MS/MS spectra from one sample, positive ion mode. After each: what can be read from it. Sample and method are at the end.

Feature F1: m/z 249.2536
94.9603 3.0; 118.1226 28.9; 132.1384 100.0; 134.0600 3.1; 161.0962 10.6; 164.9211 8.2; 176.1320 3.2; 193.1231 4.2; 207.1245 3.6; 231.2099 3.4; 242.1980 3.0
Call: Low-mass fragments fit 132.1384 C7H18NO+, 118.1226 C6H16NO+. RT 40.8 min.

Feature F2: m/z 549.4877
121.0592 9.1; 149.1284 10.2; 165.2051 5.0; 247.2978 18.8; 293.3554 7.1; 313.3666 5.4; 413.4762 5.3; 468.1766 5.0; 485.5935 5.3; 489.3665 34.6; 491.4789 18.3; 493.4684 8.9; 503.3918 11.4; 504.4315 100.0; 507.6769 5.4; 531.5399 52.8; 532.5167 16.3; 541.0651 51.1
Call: Composition C35H65O4+; not identified further. A better scan would help confirm this. Some main peaks are unassigned, so the spectrum may be mixed. RT 40.9 min.

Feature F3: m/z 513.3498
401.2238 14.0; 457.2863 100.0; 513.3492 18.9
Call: Tentative composition C32H50O3P+. RT 41.0 min.
Annotated peaks: 401.2238 C24H34O3P+ (C8H16 lost); 457.2863 C28H42O3P+ (C4H8 lost); 513.3492 C32H50O3P+ precursor
Structure candidates for C32H49O3P [M+H]+, most likely first: CC(C)COp1oc2c(C(C)(C)C)cc(C(C)(C)C)cc2c2cc(C(C)(C)C)cc(C(C)(C)C)c2o1 0.12; CCCCOp1oc2c(C(C)(C)C)cc(C(C)(C)C)cc2c2cc(C(C)(C)C)cc(C(C)(C)C)c2o1 (in silico) 0.08; CC(C)COp1oc2c(CC(C)C)cc(CC(C)C)cc2c2cc(CC(C)C)cc(CC(C)C)c2o1 0.04; none of these 0.76

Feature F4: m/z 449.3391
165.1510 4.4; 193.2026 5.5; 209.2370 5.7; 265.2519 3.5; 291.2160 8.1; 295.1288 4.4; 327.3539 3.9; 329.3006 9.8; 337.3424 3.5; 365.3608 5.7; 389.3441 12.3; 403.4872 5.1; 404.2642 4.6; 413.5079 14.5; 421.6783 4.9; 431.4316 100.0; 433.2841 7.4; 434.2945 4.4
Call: Tentative composition C26H45N2O4+. A better scan would help confirm this. Some main peaks are unassigned, so the spectrum may be mixed. RT 41.2 min.

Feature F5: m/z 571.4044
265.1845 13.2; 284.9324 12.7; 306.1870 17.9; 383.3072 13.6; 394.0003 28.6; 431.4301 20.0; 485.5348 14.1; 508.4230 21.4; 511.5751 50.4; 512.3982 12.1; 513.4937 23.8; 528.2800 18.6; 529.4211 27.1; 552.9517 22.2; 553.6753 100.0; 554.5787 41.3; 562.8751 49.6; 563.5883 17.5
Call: Tentative composition C35H56ClN2O2+. A better scan would help confirm this. Some main peaks are unassigned, so the spectrum may be mixed. RT 41.2 min.

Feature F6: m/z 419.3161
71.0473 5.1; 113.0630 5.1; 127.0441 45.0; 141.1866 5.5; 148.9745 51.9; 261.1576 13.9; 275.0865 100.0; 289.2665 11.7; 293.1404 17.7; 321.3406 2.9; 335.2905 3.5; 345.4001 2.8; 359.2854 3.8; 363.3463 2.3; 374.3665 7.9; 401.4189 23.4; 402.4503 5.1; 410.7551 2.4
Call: Composition C26H43O4+; not identified further. A better scan would help confirm this. Some main peaks are unassigned, so the spectrum may be mixed. RT 41.3 min.

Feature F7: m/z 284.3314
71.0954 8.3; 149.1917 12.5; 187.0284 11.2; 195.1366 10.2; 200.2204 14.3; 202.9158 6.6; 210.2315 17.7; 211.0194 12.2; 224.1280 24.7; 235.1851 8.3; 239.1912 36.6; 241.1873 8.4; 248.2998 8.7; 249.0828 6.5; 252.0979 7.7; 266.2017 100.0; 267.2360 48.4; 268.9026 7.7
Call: Composition C19H42N+; not identified further. A better scan would help confirm this. RT 41.4 min.

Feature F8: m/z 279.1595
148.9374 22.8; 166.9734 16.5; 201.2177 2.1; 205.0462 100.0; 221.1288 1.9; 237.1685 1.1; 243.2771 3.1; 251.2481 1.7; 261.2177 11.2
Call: Composition C16H23O4+; not identified further. A better scan would help confirm this. Some main peaks are unassigned, so the spectrum may be mixed. RT 41.5 min.

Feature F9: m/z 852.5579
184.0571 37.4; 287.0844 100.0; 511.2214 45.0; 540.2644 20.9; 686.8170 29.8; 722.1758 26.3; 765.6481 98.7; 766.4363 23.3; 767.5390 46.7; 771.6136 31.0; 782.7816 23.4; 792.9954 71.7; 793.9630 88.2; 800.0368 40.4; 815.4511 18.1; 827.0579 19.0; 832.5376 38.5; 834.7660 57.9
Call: Tentative composition C43H83NO13P+. Another ion of the same compound would help confirm this. Some main peaks are unassigned, so the spectrum may be mixed. RT 41.5 min.

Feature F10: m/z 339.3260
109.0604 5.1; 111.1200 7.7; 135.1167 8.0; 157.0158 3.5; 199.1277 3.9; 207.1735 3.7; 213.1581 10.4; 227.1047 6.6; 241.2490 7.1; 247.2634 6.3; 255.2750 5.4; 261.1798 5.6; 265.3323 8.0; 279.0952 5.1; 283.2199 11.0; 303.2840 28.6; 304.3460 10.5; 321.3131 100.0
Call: Tentative composition C22H43O2+. RT 41.6 min.

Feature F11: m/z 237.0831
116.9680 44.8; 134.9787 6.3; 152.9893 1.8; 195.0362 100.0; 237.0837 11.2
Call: Likely calcium adduct ion: CaC8H21O3S+. RT 41.6 min.

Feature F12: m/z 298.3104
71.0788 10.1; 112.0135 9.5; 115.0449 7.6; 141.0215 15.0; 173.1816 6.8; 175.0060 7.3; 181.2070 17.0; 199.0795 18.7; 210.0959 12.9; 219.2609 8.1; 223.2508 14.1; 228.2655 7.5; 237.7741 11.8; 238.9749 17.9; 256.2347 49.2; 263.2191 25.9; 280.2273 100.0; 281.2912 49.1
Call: Tentative composition C19H40NO+. Some main peaks are unassigned, so the spectrum may be mixed. RT 41.6 min.

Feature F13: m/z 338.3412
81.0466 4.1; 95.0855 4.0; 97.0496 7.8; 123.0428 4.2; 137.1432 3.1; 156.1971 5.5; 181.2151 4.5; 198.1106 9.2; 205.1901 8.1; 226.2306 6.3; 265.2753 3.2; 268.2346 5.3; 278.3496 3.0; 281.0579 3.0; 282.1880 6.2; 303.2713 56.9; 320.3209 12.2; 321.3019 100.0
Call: Tentative composition C22H44NO+. RT 41.7 min.

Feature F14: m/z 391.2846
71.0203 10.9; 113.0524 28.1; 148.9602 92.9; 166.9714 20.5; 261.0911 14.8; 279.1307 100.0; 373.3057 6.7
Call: Tentative composition C24H39O4+. Another ion of the same compound would help confirm this. Some main peaks are unassigned, so the spectrum may be mixed. RT 41.7 min.

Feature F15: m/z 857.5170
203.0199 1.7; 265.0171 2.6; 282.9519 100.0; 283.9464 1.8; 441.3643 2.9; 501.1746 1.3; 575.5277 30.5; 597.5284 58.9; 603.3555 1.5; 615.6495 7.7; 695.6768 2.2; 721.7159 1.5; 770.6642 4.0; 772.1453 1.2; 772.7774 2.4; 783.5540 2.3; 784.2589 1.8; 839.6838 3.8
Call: Composition C43H79NaO13P+; not identified further. A better scan would help confirm this. RT 41.8 min.

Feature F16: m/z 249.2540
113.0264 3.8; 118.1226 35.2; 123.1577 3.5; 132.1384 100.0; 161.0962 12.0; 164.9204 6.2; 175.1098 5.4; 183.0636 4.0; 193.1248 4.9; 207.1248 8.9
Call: Low-mass fragments fit 132.1384 C7H18NO+, 118.1226 C6H16NO+. RT 41.8 min.

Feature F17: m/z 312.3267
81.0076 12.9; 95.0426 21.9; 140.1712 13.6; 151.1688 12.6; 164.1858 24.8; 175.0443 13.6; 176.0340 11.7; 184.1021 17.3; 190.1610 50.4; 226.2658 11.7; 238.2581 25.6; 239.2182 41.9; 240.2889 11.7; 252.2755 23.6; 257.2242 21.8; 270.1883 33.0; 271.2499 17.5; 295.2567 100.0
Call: Tentative composition C20H42NO+. A better scan would help confirm this. Some main peaks are unassigned, so the spectrum may be mixed. RT 41.9 min.

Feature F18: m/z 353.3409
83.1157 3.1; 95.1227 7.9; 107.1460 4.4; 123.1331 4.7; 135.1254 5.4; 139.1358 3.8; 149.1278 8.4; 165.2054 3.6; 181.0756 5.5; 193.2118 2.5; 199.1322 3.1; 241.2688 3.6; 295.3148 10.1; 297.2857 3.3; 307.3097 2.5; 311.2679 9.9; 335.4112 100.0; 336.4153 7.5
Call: Composition C23H45O2+; not identified further. A better scan would help confirm this. Some main peaks are unassigned, so the spectrum may be mixed. RT 42.4 min.

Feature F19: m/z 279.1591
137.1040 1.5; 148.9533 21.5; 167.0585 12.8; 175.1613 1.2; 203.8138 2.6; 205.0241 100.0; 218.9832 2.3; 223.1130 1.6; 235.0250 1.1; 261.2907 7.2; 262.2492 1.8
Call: Composition C16H23O4+; not identified further. A better scan would help confirm this. Some main peaks are unassigned, so the spectrum may be mixed. RT 42.5 min.

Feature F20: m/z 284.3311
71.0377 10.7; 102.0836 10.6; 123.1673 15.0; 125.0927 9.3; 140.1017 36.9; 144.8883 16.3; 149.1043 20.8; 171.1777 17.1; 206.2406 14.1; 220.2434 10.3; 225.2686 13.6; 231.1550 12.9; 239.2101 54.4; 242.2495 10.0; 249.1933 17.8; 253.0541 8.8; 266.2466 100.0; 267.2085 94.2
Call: Tentative composition C19H42N+. Some main peaks are unassigned, so the spectrum may be mixed. RT 42.5 min.

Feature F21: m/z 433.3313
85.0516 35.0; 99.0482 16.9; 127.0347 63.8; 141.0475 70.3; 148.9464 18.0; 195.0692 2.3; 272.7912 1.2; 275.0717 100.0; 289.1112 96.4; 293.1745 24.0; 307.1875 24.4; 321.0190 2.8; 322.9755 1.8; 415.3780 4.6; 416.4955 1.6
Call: Tentative composition C27H45O4+. A better scan would help confirm this. Some main peaks are unassigned, so the spectrum may be mixed. RT 42.6 min.

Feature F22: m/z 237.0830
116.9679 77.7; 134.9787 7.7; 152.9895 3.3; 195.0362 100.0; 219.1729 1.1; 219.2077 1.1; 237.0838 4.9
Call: Likely calcium adduct ion: CaC8H21O3S+. RT 42.6 min.

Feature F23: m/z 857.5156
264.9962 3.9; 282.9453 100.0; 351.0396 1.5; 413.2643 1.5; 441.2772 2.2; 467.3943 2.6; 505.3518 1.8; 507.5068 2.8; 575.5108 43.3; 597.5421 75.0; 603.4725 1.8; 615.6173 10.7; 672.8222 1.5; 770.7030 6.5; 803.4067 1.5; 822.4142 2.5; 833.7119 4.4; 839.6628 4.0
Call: Tentative composition C43H79NaO13P+. A better scan would help confirm this. RT 42.8 min.

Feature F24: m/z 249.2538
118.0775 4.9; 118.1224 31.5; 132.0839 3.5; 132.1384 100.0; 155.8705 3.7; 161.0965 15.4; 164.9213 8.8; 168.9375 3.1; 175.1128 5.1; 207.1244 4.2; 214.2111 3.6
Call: Low-mass fragments fit 132.1384 C7H18NO+, 118.1224 C6H16NO+. RT 42.8 min.

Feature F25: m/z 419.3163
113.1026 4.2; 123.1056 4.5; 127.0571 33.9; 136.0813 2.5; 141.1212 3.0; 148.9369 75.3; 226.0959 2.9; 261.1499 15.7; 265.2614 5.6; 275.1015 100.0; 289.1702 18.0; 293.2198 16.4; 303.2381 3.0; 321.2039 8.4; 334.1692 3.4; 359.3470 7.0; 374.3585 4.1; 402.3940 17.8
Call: Composition C26H43O4+; not identified further. A better scan would help confirm this. Some main peaks are unassigned, so the spectrum may be mixed. RT 42.9 min.

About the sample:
Species: Homo sapiens
Acquired on: LTQ Orbitrap Velos
Preparation in this study: MPLEx chloroform/methanol extraction of cells; lipid (organic) phase dried and analysed by LC-MS/MS on an LTQ Orbitrap Velos, HSS T3 column, positive mode.
Study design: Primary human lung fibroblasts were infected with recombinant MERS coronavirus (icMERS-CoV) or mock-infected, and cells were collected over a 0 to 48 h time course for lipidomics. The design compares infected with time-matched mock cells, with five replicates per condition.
This injection: method: lipidomics LC-MS/MS, positive mode, HSS T3, LTQ Orbitrap Velos; time: 12 h; material: primary lung fibroblasts; treatment: icMERS-CoV infection
Project: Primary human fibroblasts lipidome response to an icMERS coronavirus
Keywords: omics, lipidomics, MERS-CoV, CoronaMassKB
